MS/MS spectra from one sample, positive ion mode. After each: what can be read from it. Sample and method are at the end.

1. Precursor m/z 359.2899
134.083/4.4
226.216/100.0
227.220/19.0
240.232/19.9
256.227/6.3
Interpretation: Main product ions: 256.227 C15H30NO2+, 240.232 C15H30NO+, 226.216 C14H28NO+. Ion C19H39N2O4+, likely [M+H]+ of C19H38N2O4; structure open. Elutes at 4.3 min.
Candidates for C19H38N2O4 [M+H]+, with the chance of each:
CCCCCCCCCCCC(=O)NCCN(CCO)C(C)C(=O)O, p=14%
CCCCCCCCCCCC(=O)NCCN(CCO)CCC(=O)O, p=11%
something else, p=75%

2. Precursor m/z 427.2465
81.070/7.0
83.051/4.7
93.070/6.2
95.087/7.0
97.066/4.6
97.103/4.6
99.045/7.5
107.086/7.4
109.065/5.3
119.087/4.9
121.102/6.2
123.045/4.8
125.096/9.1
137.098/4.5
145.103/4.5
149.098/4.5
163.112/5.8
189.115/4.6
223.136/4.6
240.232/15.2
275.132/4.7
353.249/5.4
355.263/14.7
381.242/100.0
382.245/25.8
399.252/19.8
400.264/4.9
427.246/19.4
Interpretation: Tentative formulas, best first: C26H35O5+, score 0.41. Losses from the precursor: CO to 399.252, CH2O2 to 381.242. Low-mass fragments fit 125.096 C8H13O+, 107.086 C8H11+, 99.045 C5H7O2+. Elutes at 4.3 min.

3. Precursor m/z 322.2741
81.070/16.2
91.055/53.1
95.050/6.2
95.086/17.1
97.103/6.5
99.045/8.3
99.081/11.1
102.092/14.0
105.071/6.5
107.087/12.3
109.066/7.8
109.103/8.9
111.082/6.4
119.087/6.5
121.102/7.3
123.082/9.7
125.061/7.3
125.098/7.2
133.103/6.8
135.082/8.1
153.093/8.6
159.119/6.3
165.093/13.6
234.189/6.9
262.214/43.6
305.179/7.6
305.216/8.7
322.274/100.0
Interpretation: Low-mass fragments fit 95.086 C7H11+, 91.055 C7H7+, 81.070 C6H9+. Often a marker: 91.055 (benzyl or tropylium); isomers are possible. Elutes at 4.5 min.

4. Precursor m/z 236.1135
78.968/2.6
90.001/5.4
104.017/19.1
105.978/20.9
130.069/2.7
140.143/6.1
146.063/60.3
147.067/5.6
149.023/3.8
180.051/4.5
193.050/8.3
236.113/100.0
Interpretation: Tentative formulas, best first: C10H22NOS2+, score 0.63. The first would be C10H21NOS2 as [M+H]+. Under C10H22NOS2+: assigned ions: 146.063 C6H12NOS+, 105.978 C2H4NS2+. Elutes at 4.5 min.

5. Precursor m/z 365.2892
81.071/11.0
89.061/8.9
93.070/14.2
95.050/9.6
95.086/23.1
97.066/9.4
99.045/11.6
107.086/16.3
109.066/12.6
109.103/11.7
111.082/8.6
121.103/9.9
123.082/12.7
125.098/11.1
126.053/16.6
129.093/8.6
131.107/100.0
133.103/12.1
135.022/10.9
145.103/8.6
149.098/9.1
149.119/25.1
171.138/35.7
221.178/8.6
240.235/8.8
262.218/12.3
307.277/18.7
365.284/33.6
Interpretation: Tentative formulas, best first: C19H41O6+, score 0.25. Low-mass fragments fit 131.107 C7H15O2+, 107.086 C8H11+, 95.086 C7H11+. Elutes at 4.6 min.

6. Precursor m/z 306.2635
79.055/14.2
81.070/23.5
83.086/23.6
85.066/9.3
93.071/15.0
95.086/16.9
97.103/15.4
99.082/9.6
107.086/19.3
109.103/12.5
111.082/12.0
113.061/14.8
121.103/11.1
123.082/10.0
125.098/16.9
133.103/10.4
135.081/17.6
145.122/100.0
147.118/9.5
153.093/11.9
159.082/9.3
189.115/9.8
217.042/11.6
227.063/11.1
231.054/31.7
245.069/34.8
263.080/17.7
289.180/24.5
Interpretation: Tentative composition C16H36NO4+. This ion alone may not settle the call. Elutes at 4.6 min.

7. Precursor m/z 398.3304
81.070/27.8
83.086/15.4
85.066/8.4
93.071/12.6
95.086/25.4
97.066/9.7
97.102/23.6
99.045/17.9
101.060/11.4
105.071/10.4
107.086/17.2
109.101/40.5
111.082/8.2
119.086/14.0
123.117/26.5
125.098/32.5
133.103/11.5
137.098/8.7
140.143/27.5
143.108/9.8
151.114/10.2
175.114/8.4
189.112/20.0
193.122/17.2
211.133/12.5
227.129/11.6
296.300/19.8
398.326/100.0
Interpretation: Low-mass fragments fit 140.143 C9H18N+, 109.101 C8H13+, 81.070 C6H9+. Elutes at 4.7 min.

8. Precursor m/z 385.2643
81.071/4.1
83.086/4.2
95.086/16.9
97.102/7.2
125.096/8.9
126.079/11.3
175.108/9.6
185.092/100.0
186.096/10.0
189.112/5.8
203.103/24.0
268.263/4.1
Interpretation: Low-mass fragments fit 125.096 C8H13O+, 97.102 C7H13+, 95.086 C7H11+. Elutes at 4.9 min.

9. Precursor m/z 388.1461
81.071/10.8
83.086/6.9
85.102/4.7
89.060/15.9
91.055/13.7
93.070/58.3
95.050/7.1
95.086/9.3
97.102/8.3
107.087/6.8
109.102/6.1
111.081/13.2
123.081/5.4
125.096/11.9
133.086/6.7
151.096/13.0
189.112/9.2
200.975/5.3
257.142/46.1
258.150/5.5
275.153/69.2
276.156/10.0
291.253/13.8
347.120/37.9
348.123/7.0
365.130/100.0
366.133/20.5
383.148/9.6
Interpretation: Low-mass fragments fit 93.070 C7H9+, 91.055 C7H7+, 89.060 C4H9O2+. Often a marker: 89.060 (polyethylene glycol unit); isomers are possible. Elutes at 4.9 min.

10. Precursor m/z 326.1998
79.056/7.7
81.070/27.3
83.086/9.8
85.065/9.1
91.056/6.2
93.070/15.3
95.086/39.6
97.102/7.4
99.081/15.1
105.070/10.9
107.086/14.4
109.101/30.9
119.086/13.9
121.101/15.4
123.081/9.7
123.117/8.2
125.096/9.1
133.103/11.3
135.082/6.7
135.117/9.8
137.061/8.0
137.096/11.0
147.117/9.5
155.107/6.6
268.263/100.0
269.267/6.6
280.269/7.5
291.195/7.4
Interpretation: Low-mass fragments fit 109.101 C8H13+, 95.086 C7H11+, 81.070 C6H9+. Elutes at 5.0 min.

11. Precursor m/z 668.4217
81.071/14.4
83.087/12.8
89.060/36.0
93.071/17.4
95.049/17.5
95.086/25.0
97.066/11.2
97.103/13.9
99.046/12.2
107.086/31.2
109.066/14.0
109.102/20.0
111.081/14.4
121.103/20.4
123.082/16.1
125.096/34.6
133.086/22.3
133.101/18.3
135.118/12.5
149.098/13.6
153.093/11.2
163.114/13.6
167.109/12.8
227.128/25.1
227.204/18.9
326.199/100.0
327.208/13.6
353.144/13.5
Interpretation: Low-mass fragments fit 125.096 C8H13O+, 107.086 C8H11+, 89.060 C4H9O2+. Often a marker: 89.060 (polyethylene glycol unit); isomers are possible. Elutes at 5.0 min.

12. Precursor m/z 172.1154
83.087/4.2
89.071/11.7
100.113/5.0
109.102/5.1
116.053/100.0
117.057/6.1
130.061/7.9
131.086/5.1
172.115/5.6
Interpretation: Ion C9H18NS+, likely [M+H]+ of C9H17NS; structure open. Elutes at 5.2 min.

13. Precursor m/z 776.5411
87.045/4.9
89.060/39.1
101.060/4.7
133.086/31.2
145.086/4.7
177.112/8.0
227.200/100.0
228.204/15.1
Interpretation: Low-mass fragments fit 133.086 C6H13O3+, 89.060 C4H9O2+. Often a marker: 133.086 (polyethylene glycol unit), 89.060 (polyethylene glycol unit); isomers are possible. Elutes at 5.2 min.

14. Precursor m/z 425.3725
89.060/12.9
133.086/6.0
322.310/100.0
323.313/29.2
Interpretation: [M+H]+ of C25H48N2O3; a weak lead is CCCCCCCCC=CCCCCCCCC(=O)NCCC[N+](C)(C)CC(=O)[O-] or something close to it. Class: Carboxylic acids and derivatives. Elutes at 5.4 min.
Candidates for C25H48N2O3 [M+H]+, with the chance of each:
CCCCCCCCC=CCCCCCCCC(=O)NCCC[N+](C)(C)CC(=O)[O-], p=62%
something else, p=38%

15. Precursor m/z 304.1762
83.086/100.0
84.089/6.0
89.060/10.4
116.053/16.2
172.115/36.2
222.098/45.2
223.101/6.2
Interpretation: Low-mass fragments fit 89.060 C4H9O2+, 83.086 C6H11+. Elutes at 5.4 min.

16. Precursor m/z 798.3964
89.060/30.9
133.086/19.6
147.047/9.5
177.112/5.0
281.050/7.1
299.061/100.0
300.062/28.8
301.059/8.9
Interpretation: Likely siloxane background ion. Elutes at 5.5 min.

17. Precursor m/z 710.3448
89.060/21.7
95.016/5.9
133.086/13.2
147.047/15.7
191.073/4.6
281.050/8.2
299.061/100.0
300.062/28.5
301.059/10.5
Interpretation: Likely siloxane background ion. Elutes at 5.6 min.

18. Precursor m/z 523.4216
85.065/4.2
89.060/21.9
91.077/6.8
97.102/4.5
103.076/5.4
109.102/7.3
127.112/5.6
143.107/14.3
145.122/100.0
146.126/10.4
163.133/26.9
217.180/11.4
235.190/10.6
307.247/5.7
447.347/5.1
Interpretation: Tentative formulas, best first: C28H59O8+, score 0.18; C29H55N4O4+, score 0.12. Low-mass fragments fit 163.133 C8H19O3+, 145.122 C8H17O2+, 89.060 C4H9O2+. Often a marker: 89.060 (polyethylene glycol unit); isomers are possible. Elutes at 5.6 min.

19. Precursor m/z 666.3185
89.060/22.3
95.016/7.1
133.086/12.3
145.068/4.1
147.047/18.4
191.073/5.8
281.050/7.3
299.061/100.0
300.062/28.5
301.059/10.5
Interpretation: Likely siloxane background ion. Elutes at 5.6 min.

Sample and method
Listed for the study as a whole: Homo sapiens, environmental samples
MS platform: Orbitrap (Q-Exactive)
Study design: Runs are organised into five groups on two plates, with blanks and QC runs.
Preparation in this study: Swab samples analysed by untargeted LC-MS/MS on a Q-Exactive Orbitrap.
Material: swab
